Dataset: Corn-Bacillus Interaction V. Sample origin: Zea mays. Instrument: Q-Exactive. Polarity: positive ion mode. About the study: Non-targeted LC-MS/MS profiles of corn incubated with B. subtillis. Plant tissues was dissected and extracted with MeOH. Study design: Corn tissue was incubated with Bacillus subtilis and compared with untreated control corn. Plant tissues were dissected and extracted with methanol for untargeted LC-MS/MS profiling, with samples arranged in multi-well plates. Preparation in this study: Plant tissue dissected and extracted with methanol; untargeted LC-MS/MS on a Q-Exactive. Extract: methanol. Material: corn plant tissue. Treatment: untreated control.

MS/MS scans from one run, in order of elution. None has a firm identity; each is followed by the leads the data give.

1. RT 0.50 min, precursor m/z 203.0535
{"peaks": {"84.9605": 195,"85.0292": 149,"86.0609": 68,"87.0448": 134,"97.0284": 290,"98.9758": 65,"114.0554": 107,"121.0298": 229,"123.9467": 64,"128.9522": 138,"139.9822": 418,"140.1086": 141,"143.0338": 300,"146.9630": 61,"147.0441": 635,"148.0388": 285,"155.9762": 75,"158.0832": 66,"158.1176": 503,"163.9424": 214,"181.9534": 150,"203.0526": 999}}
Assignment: Ion formula probably C6H12NaO6+. This scan alone may not settle the call. Much of the strong signal is not assigned to this ion.

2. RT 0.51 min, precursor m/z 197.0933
{"peaks": {"85.0285": [51, "C4H5O2+ (loss of C5H8N2O)"],"93.0708": 34,"95.0501": 32,"122.0600": [43, "C7H8NO+ (loss of C2H5NO2)"],"123.0440": [85, "C7H7O2+ (loss of C2H6N2O)"],"125.0026": 45,"137.0489": 47,"140.0706": [999, "C7H10NO2+ (loss of C2H3NO)"],"141.0744": 77,"150.0551": [143, "C8H8NO2+ (loss of CH5NO)"],"151.0392": 37,"151.0584": 37,"153.0563": 29,"155.0577": 54,"162.0550": [64, "C9H8NO2+ (loss of H2O + NH3)"],"170.0812": [43, "C8H12NO3+ (loss of HCN)"],"174.9876": 58,"178.0524": 129,"179.0560": 45,"181.0394": 29,"186.9915": 52,"197.0946": 35}}
Assignment: Ion formula C9H13N2O3+; adduct and structure open. This scan alone may not settle the call.

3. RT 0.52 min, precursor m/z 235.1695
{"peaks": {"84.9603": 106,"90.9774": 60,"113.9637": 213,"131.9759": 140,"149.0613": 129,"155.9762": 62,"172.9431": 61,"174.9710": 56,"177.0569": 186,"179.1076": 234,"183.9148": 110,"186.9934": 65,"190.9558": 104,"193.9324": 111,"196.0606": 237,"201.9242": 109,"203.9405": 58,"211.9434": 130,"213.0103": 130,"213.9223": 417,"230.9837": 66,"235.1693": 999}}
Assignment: C15H23O2+; most likely C15H22O2 as [M+H]+. No structure assigned. Much of the strong signal is not assigned to this ion.

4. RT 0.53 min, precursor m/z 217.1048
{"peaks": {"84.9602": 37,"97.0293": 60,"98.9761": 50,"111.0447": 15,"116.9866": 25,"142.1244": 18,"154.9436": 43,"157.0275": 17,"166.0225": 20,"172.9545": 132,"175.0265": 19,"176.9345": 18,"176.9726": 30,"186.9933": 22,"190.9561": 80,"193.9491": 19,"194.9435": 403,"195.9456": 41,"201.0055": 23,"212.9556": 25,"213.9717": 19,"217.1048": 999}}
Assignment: Reads as inorganic or metal-containing ion. This scan alone may not settle the call.

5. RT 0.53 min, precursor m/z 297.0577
{"peaks": {"88.0758": 57,"101.0597": 36,"119.0704": 14,"132.1021": 32,"135.0053": [637, "C5H4NaO3+ (loss of C6H10O5)"],"135.0440": 24,"136.0088": 41,"185.0421": [999, "C6H10NaO5+ (loss of C5H4O3)"],"186.0455": 89,"232.9278": 13,"234.1128": 13,"262.1063": 15,"280.1176": 11,"297.0577": [327, "C11H14NaO8+ precursor"]}}
Assignment: Ion formula probably C11H14NaO8+.
Possible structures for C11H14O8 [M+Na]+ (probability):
O=C(OC1OC(CO)C(O)C(O)C1O)c1ccco1 (in silico): 0.13
Erigeroside, O=c1ccocc1OC1OC(CO)C(O)C(O)C1O: 0.03
none of these: 0.84

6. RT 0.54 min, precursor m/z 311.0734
{"peaks": {"81.0337": [69, "C5H5O+"],"85.0285": [566, "C4H5O2+"],"87.0077": [182, "C3H3O3+"],"97.0284": [281, "C5H5O2+"],"99.0441": [98, "C5H7O2+"],"105.0182": [704, "C3H5O4+"],"107.0503": 62,"109.0285": [188, "C6H5O2+"],"113.0611": 39,"127.0389": [641, "C6H7O3+ (loss of C6H9NaO5)"],"135.0821": 48,"145.0495": [270, "C6H9O4+ (loss of C6H7NaO4)"],"149.0210": [316, "C6H6NaO3+ (loss of C6H10O5)"],"150.0265": 31,"150.0549": 130,"151.0387": [36, "C8H7O3+ (loss of C4H9NaO5)"],"159.0311": 94,"185.0448": [112, "C8H9O5+ (loss of C4H7NaO3)"],"189.0418": 25,"231.0499": [178, "C9H11O7+ (loss of C3H5NaO)"],"249.0603": [41, "C9H13O8+ (loss of C3H3Na)"],"311.0729": [999, "C12H16NaO8+ precursor"]}}
Assignment: Ion formula probably C12H16NaO8+. Possibly formed in the source.

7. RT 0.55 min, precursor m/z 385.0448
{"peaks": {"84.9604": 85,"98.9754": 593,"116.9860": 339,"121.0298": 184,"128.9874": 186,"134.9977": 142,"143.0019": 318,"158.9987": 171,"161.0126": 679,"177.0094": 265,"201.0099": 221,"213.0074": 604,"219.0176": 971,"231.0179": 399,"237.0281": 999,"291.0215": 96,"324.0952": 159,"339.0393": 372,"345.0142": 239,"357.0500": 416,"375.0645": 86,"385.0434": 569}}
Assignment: Reads as metal adduct ion.

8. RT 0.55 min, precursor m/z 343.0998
{"peaks": {"85.0285": [54, "C4H5O2+"],"97.0286": 23,"103.0753": 39,"105.0183": [47, "C3H5O4+"],"116.0705": 21,"121.0286": 27,"127.0390": [54, "C6H7O3+"],"145.0496": 11,"164.0336": 35,"165.1121": [76, "C7H17O4+ (loss of C6H3NaO5)"],"180.0630": 225,"181.0472": [999, "C7H10NaO4+ (loss of C6H10O5)"],"182.0509": 92,"185.0419": [43, "C6H10NaO5+ (loss of C7H10O4)"],"343.0993": [382, "C13H20NaO9+ precursor"]}}
Assignment: Ion formula probably C13H20NaO9+.

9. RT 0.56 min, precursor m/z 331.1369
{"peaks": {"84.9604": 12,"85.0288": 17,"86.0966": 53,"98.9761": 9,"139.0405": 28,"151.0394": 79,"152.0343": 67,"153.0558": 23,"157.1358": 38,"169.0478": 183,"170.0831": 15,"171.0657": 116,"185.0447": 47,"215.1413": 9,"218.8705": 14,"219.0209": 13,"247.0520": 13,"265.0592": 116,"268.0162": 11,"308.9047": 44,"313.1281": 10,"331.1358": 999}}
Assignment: Fragments with one fitting formula: 86.0966 C5H12N+, 85.0288 C4H5O2+. Commonly read as 86.0966 (leucine or isoleucine immonium), though other structures fit.

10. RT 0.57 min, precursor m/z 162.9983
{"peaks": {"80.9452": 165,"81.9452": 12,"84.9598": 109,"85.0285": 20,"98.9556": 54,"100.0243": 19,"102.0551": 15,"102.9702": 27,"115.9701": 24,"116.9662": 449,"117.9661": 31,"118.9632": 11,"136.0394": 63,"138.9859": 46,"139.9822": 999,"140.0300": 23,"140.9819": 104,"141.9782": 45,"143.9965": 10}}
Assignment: Reads as inorganic or metal-containing ion.

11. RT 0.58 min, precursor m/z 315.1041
{"peaks": {"84.9605": 11,"85.0292": 14,"97.0291": 11,"117.0915": 17,"122.0283": 15,"135.1029": 29,"153.0524": [999, "C6H10NaO3+ (loss of C6H10O5)"],"154.0562": 78,"155.0695": 29,"185.0419": [174, "C6H10NaO5+ (loss of C6H10O3)"],"195.0652": [88, "C10H11O4+ (loss of C2H9NaO4)"],"231.0869": 11,"232.9303": 14,"244.0287": 12,"250.9402": 21,"273.0987": 50,"276.0785": 27,"292.0520": 40,"315.1043": [669, "C12H20NaO8+ precursor"]}}
Assignment: Ion formula probably C12H20NaO8+. This scan alone may not settle the call.

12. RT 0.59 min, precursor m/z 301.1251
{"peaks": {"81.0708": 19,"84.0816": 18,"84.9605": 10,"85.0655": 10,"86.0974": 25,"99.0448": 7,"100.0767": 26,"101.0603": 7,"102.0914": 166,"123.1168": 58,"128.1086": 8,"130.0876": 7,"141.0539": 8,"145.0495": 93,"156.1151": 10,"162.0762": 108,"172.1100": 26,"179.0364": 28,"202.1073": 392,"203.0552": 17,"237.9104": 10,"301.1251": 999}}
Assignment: Fragments with one fitting formula: 123.1168 C9H15+.

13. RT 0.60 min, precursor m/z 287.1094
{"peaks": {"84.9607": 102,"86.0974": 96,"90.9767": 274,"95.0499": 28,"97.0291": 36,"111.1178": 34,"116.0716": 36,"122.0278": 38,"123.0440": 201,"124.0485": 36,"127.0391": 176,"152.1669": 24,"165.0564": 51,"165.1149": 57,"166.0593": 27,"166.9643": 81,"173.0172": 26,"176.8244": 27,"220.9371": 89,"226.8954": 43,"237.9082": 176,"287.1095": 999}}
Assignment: Fragments with one fitting formula: 97.0291 C5H5O2+, 95.0499 C6H7O+.

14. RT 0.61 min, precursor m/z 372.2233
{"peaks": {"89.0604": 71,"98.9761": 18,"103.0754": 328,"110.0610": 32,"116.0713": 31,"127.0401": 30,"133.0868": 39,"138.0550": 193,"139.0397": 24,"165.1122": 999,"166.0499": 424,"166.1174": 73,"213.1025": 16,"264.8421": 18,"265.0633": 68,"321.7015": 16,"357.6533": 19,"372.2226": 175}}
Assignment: Fragments with one fitting formula: 103.0754 C5H11O2+, 89.0604 C4H9O2+.

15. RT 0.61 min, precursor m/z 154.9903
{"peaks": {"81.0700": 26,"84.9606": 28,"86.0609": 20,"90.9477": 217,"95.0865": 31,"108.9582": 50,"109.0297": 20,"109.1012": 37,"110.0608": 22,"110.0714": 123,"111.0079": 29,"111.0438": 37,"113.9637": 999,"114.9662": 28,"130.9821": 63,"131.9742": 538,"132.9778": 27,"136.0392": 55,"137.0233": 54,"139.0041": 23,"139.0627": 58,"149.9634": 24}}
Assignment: Reads as inorganic or metal-containing ion.

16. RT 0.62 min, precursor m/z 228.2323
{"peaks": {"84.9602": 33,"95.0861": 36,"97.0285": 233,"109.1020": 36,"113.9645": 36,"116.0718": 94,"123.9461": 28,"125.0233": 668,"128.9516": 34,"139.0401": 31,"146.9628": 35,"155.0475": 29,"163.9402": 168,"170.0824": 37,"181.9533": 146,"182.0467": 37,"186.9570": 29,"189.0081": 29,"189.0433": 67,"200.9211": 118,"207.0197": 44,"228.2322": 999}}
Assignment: Ion formula probably C14H30NO+. This scan alone may not settle the call. Much of the strong signal is not assigned to this ion.

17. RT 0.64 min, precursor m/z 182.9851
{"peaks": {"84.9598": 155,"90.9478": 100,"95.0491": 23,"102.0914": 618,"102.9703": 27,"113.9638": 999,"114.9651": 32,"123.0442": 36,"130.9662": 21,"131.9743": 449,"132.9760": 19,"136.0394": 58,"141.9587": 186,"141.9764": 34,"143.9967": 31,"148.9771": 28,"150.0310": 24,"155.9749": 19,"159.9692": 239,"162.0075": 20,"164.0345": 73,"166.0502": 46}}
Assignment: Reads as inorganic or metal-containing ion.

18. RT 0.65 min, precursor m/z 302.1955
{"peaks": {"81.0701": [69, "C6H9+"],"84.0809": [40, "C5H10N+"],"100.0757": [93, "C5H10NO+"],"101.0598": [163, "C5H9O2+"],"102.0914": [999, "C5H12NO+"],"103.0948": 60,"123.1168": [262, "C9H15+ (loss of C6H13NO5)"],"124.1217": 41,"128.1085": 29,"139.0025": 49,"157.0154": 53,"184.9559": 37,"201.0098": 27,"202.1103": 29,"207.9693": 106,"219.0180": 41,"225.9832": 34,"239.9952": 54,"244.0620": 33,"244.9972": 55,"263.0074": 63,"302.1954": [676, "C15H28NO5+ precursor"]}}
Assignment: Tentatively CC1(C)CC(OC(=O)CCC(=O)O)CC(C)(C)N1CCO (C15H27NO5, [M+H]+). This scan alone may not settle the call.
Possible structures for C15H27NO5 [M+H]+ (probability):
CC1(C)CC(OC(=O)CCC(=O)O)CC(C)(C)N1CCO: 0.51
CC1(C)CC(O)CC(C)(C)N1CCOC(=O)CCC(=O)O: 0.04
CCON1C(C)(C)CC(OC(=O)CCC(=O)O)CC1(C)C: 0.03
CC(O)N1C(C)(C)CC(OC(=O)CCC(=O)O)CC1(C)C: 0.03
none of these: 0.39

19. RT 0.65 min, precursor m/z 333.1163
{"peaks": {"85.0285": [106, "C4H5O2+"],"97.0293": 20,"111.0453": 72,"116.9674": 19,"127.0395": 35,"130.9821": 123,"137.0248": 25,"138.0557": 17,"139.0393": [101, "C7H7O3+ (loss of C5H15NaO6)"],"145.0513": 72,"153.0548": [110, "C8H9O3+ (loss of C4H13NaO6)"],"154.0600": 18,"155.0340": [281, "C7H7O4+ (loss of C5H15NaO5)"],"156.0394": 19,"171.0630": [999, "C6H12NaO4+ (loss of C6H10O5)"],"172.0664": 90,"196.9951": 60,"224.9904": 26,"250.9706": 74,"251.9713": 17,"268.9796": 26,"333.1170": [136, "C12H22NaO9+ precursor"]}}
Assignment: C12H22NaO9+; most likely C12H22O9 as [M+Na]+. No structure assigned.

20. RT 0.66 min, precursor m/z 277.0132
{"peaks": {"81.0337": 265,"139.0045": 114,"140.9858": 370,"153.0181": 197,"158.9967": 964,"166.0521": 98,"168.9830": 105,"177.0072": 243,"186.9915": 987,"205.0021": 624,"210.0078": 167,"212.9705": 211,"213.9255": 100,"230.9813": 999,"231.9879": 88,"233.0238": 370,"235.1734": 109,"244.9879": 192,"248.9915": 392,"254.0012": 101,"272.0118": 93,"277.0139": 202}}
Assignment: Precursor loses CH4O to 244.9879, CO2 to 233.0238. Fragments with one fitting formula: 81.0337 C5H5O+.

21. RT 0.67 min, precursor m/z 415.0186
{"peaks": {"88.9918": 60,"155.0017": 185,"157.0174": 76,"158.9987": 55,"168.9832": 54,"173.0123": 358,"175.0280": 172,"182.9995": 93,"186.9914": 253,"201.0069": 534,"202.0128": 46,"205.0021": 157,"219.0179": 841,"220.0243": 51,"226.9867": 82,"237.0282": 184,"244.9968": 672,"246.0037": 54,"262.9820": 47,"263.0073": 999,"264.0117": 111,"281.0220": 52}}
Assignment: Reads as metal adduct ion.

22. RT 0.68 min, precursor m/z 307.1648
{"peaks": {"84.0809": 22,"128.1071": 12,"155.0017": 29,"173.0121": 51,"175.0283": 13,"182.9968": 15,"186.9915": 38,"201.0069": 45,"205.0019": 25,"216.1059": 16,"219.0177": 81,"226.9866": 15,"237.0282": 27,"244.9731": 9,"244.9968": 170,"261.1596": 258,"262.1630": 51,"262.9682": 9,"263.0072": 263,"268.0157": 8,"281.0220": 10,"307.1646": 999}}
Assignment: Reads as calcium adduct ion (CaC10H27N4O4+).
